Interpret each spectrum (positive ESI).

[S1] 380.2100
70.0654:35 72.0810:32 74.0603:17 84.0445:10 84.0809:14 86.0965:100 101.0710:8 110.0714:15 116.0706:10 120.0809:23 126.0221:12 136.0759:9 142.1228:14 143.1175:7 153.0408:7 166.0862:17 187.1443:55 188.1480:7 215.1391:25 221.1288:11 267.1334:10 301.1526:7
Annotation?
Low-mass fragments fit 120.0809 C8H10N+, 116.0706 C5H10NO2+, 101.0710 C4H9N2O+, 86.0965 C5H12N+, 84.0809 C5H10N+, 84.0445 C4H6NO+, 74.0603 C3H8NO+, 72.0810 C4H10N+, 70.0654 C4H8N+. Often a marker: 120.0809 (phenylalanine immonium), 86.0965 (leucine or isoleucine immonium), 70.0654 (proline immonium); isomers are possible. It comes off at 2.6 min.

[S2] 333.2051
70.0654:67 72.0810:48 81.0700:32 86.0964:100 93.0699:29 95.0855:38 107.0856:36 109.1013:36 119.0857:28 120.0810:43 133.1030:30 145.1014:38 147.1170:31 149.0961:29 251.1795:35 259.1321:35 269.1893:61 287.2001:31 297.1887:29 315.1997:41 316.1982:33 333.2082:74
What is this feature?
Losses from the precursor: CH2O2 to 287.2001, CH2O2 + H2O to 269.1893. Low-mass fragments fit 147.1170 C11H15+, 145.1014 C11H13+, 120.0810 C8H10N+, 119.0857 C9H11+, 109.1013 C8H13+, 107.0856 C8H11+, 95.0855 C7H11+, 93.0699 C7H9+, 86.0964 C5H12N+, 81.0700 C6H9+, 72.0810 C4H10N+, 70.0654 C4H8N+. Often a marker: 120.0810 (phenylalanine immonium), 86.0964 (leucine or isoleucine immonium), 70.0654 (proline immonium); isomers are possible. It comes off at 2.6 min.

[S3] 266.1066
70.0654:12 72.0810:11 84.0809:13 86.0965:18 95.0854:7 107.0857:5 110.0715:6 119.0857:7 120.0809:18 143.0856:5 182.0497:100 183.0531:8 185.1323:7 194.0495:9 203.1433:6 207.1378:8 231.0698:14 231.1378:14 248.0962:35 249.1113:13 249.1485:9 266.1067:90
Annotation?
[M+H]+ of C11H15N5OS, probably CSc1nc(NCC=C(C)CO)c2[nH]cnc2n1. Likely class: Imidazopyrimidines. Confidence 0.72. It comes off at 2.6 min.
Annotated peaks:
  m/z 266.1067 C11H16N5OS+ precursor
  m/z 248.0962 C11H14N5S+ (loss of H2O)
  m/z 231.0698 C11H11N4S+ (loss of H2O + NH3)
  m/z 194.0495 C7H8N5S+ from *CNc1nc(SC)nc2nc[nH]c12
  m/z 182.0497 C6H8N5S+ from *Nc1nc(SC)nc2nc[nH]c12
  m/z 120.0809 C8H10N+
  m/z 110.0715 C5H8N3+
  m/z 107.0857 C8H11+
  m/z 95.0854 C7H11+
  m/z 86.0965 C5H12N+
  m/z 84.0809 C5H10N+
  m/z 72.0810 C4H10N+
  m/z 70.0654 C4H8N+
Structure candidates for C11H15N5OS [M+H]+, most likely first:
  CSc1nc(NCC=C(C)CO)c2[nH]cnc2n1 (0.72)
  none of these (0.28)

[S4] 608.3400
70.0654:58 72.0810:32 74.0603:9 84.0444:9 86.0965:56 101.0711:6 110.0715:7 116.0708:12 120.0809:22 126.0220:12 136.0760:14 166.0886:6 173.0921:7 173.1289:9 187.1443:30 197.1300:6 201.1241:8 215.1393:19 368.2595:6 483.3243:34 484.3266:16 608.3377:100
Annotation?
Low-mass fragments fit 120.0809 C8H10N+, 116.0708 C5H10NO2+, 101.0711 C4H9N2O+, 86.0965 C5H12N+, 84.0444 C4H6NO+, 74.0603 C3H8NO+, 72.0810 C4H10N+, 70.0654 C4H8N+. Often a marker: 120.0809 (phenylalanine immonium), 86.0965 (leucine or isoleucine immonium), 84.0444 (glutamate or glutamine fragment); isomers are possible. It comes off at 2.6 min.

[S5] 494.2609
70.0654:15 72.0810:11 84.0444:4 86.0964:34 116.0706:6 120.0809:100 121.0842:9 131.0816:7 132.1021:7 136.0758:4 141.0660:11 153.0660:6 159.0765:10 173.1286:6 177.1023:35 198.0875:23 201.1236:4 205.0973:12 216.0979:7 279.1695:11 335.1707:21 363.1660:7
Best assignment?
Ion formula probably C23H36N5O7+. Confidence 0.69. It comes off at 2.6 min.
Annotated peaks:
  m/z 363.1660 C17H23N4O5+
  m/z 335.1707 C16H23N4O4+
  m/z 279.1695 C15H23N2O3+
  m/z 216.0979 C8H14N3O4+
  m/z 205.0973 C11H13N2O2+
  m/z 201.1236 C9H17N2O3+
  m/z 198.0875 C8H12N3O3+
  m/z 177.1023 C10H13N2O+
  m/z 173.1286 C8H17N2O2+
  m/z 159.0765 C6H11N2O3+
  m/z 153.0660 C7H9N2O2+
  m/z 141.0660 C6H9N2O2+
  m/z 136.0758 C8H10NO+
  m/z 132.1021 C6H14NO2+
  m/z 131.0816 C5H11N2O2+
  m/z 120.0809 C8H10N+
  m/z 116.0706 C5H10NO2+
  m/z 86.0964 C5H12N+
  m/z 72.0810 C4H10N+
  m/z 70.0654 C4H8N+

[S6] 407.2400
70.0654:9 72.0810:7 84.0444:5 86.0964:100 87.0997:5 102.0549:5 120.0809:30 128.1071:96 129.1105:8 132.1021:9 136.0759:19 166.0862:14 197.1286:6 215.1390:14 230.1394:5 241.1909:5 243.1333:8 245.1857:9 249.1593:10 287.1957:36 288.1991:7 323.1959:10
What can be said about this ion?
Low-mass fragments fit 120.0809 C8H10N+, 86.0964 C5H12N+, 72.0810 C4H10N+, 70.0654 C4H8N+. Often a marker: 120.0809 (phenylalanine immonium), 86.0964 (leucine or isoleucine immonium); isomers are possible. It comes off at 2.6 min.

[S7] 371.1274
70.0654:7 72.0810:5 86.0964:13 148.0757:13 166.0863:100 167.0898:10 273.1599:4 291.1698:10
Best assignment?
Ranked ion formulas (unconfirmed): C16H23N2O6S+ 0.22. Losses from the precursor: SO3 to 291.1698. Low-mass fragments fit 86.0964 C5H12N+, 70.0654 C4H8N+. It comes off at 2.6 min.

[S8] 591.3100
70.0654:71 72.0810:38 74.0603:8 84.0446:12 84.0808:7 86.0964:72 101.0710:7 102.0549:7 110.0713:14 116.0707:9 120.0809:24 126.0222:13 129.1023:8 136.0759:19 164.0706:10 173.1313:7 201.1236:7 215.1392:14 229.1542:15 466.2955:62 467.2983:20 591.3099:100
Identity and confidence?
Ranked ion formulas (unconfirmed): C31H47N2O7S+ 0.08. Low-mass fragments fit 120.0809 C8H10N+, 116.0707 C5H10NO2+, 102.0549 C4H8NO2+, 101.0710 C4H9N2O+, 86.0964 C5H12N+, 84.0808 C5H10N+, 84.0446 C4H6NO+, 74.0603 C3H8NO+, 72.0810 C4H10N+, 70.0654 C4H8N+. Often a marker: 120.0809 (phenylalanine immonium), 86.0964 (leucine or isoleucine immonium), 84.0446 (glutamate or glutamine fragment); isomers are possible. It comes off at 2.6 min.

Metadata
Sample origin: Mus musculus
Instrument: Q Exactive
Genotype: Ldlr knockout
Material: feces
Time: age 15 weeks
Medium: high-fat diet
Health: healthy
Treatment: air (control)
Method: RPLC positive mode Q Exactive
Data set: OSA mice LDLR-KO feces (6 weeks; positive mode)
